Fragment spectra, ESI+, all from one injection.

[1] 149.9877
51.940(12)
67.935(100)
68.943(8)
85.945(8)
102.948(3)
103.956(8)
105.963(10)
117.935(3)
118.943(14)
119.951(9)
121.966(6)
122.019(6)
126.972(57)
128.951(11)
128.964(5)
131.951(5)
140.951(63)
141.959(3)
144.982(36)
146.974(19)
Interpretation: Likely inorganic or metal-containing ion. Observed at 726 s.

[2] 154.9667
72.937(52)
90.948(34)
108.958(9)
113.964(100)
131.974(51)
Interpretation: Likely inorganic or metal-containing ion. Observed at 727 s.

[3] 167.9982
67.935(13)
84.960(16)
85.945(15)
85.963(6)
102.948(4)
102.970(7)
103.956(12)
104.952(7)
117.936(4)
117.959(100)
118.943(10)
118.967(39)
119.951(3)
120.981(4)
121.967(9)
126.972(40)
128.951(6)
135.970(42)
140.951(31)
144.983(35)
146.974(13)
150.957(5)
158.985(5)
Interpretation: Likely inorganic or metal-containing ion. Observed at 726 s.

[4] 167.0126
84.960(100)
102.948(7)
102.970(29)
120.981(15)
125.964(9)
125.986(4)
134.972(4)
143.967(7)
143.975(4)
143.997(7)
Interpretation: Likely inorganic or metal-containing ion. Observed at 729 s.

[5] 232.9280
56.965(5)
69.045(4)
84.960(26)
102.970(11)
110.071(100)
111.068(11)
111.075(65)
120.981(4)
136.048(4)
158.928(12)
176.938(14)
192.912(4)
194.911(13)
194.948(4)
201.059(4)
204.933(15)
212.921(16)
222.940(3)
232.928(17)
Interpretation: Likely inorganic or metal-containing ion. Observed at 726 s.

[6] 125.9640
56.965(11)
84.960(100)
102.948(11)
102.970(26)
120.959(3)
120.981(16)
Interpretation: Likely inorganic or metal-containing ion. Observed at 725 s.

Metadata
Source given for the study: environmental samples
Mass spectrometer: Q Exactive
Preparation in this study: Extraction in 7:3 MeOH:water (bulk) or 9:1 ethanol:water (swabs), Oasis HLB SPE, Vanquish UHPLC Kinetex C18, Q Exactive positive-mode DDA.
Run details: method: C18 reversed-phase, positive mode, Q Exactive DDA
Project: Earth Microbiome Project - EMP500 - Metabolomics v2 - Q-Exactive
